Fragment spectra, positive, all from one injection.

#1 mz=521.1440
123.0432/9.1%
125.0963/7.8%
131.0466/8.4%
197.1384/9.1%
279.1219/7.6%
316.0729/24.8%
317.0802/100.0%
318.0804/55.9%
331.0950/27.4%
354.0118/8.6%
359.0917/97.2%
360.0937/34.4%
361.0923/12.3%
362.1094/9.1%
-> Precursor loses C6H10O5 to 359.0917. Small ions: 125.0963 C8H13O+. Formula: undetermined. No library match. Retention time: 725 s.

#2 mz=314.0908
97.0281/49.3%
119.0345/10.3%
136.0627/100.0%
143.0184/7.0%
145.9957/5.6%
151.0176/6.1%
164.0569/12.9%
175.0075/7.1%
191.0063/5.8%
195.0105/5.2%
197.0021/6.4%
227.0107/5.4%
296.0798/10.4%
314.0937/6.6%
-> [M+H]+ of C11H15N5O4S, probably 5'-Deoxy-5'-(methylsulfinyl)adenosine, C[S+]([O-])CC1OC(n2cnc3c(N)ncnc32)C(O)C1O. Retention time: 135 s.
Structure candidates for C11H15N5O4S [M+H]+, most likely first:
5'-Deoxy-5'-(methylsulfinyl)adenosine, C[S+]([O-])CC1OC(n2cnc3c(N)ncnc32)C(O)C1O 76%
other 24%
Peak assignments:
97.0281 C5H5O2+
136.0627 C7H8N2O+•
164.0569 C6H6N5O+
197.0021 C7H5N2O3S+
227.0107 C8H7N2O4S+ (C3H9N3 lost)
296.0798 C11H14N5O3S+ (H2O lost)
314.0937 C11H16N5O4S+ (precursor)

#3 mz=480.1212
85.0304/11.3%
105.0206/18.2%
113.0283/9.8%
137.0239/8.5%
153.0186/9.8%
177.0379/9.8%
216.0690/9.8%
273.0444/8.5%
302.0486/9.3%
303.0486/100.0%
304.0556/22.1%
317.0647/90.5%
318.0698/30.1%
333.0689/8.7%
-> Formula: undetermined. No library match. Retention time: 482 s.

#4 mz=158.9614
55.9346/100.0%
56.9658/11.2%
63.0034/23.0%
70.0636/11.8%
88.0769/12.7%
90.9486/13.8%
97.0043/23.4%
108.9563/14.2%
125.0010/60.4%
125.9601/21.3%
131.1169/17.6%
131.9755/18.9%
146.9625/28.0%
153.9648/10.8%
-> Formula: undetermined. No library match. Retention time: 430 s.

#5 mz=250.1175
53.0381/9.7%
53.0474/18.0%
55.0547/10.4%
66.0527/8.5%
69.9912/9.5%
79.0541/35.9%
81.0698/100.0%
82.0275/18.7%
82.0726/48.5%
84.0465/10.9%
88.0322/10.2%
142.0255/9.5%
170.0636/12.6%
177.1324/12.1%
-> Likely formula C12H15N3O3 ([M+H]+, ion C12H16N3O3+). Retention time: 967 s.
Peak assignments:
53.0381 C4H5+
55.0547 C4H7+
69.9912 C2NO2+
79.0541 C6H7+
81.0698 C6H9+

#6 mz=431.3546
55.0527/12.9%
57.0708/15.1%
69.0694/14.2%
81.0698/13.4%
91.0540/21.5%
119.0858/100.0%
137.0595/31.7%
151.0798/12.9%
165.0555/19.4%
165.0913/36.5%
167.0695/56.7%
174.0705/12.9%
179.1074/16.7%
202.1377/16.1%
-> Small ions: 137.0595 C8H9O2+, 119.0858 C9H11+, 91.0540 C7H7+, 81.0698 C6H9+, 69.0694 C5H9+. Formula: undetermined. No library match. Retention time: 1189 s.

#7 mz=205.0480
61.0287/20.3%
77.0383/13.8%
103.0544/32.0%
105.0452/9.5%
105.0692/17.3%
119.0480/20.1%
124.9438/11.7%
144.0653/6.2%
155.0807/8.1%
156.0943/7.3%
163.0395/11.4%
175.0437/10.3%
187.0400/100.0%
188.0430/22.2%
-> The ion is C11H9O4+. A better scan would help confirm this. Retention time: 365 s.

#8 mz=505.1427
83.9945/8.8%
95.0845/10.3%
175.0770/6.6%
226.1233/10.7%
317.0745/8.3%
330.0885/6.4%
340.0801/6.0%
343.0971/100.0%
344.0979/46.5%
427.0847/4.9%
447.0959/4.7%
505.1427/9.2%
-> Formula: undetermined. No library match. Retention time: 677 s.

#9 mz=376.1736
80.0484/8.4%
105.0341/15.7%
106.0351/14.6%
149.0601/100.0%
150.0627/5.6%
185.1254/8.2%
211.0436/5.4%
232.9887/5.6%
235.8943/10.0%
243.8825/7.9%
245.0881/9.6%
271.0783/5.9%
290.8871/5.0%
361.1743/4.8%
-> [M+NH4]+ of C20H22O6, probably Triethylene glycol dibenzoate, O=C(OCCOCCOCCOC(=O)c1ccccc1)c1ccccc1. Likely class: Benzene and substituted derivatives. A better scan would help confirm this. Retention time: 1034 s.
Structure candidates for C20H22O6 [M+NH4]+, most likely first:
Triethylene glycol dibenzoate, O=C(OCCOCCOCCOC(=O)c1ccccc1)c1ccccc1 88%
other 12%
Peak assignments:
105.0341 C7H5O+ benzoyl
149.0601 C9H9O2+

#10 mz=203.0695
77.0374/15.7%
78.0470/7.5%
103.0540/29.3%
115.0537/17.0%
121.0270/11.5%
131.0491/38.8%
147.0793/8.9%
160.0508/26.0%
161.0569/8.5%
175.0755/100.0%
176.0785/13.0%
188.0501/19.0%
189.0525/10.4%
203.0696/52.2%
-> Ion formula probably C12H11O3+. A better scan would help confirm this. Retention time: 451 s.
Peak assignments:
103.0540 C8H7+
115.0537 C9H7+ (C3H4O3 lost)
131.0491 C9H7O+ (C3H4O2 lost)
147.0793 C10H11O+ (C2O2 lost)
160.0508 C10H8O2+•
175.0755 C11H11O2+ (CO lost)
203.0696 C12H11O3+ (precursor)

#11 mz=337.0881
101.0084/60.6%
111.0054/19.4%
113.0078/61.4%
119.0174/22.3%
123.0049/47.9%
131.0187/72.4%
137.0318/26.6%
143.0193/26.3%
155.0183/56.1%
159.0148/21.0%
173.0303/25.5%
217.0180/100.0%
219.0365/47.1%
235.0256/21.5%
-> Formula: undetermined. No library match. Retention time: 86 s.

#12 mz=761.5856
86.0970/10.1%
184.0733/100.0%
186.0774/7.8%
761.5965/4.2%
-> Likely the lipid PC 34:1 (C42H82NO8P, [M+H]+). The selected precursor is its M+1 isotope peak. Retention time: 1299 s.

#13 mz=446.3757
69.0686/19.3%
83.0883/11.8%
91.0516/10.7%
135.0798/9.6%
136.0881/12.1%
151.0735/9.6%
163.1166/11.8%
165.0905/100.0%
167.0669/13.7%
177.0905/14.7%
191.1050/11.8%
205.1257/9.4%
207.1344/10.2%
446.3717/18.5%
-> Small ions: 135.0798 C9H11O+. Formula: undetermined. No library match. Retention time: 1168 s.

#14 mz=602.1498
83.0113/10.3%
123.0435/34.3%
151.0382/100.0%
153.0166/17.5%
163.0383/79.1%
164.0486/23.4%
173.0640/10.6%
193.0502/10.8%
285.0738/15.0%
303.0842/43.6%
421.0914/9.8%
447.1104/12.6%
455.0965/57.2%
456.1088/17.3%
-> Small ions: 151.0382 C8H7O3+, 123.0435 C7H7O2+. Formula: undetermined. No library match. Retention time: 377 s.

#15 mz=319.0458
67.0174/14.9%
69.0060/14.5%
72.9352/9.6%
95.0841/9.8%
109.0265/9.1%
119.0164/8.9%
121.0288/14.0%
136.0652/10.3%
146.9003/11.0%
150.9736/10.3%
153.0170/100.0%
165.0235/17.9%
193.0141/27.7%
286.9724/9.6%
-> Small ions: 67.0174 C4H3O+. Formula: undetermined. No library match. Retention time: 547 s.

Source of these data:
Instrument: Bruker Daltonics maXis series
Study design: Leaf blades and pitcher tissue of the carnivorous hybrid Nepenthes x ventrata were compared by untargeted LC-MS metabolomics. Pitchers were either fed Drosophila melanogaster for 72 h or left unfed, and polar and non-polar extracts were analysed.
Method: concentrated injection, positive mode
Run type: pooled QC
Dataset: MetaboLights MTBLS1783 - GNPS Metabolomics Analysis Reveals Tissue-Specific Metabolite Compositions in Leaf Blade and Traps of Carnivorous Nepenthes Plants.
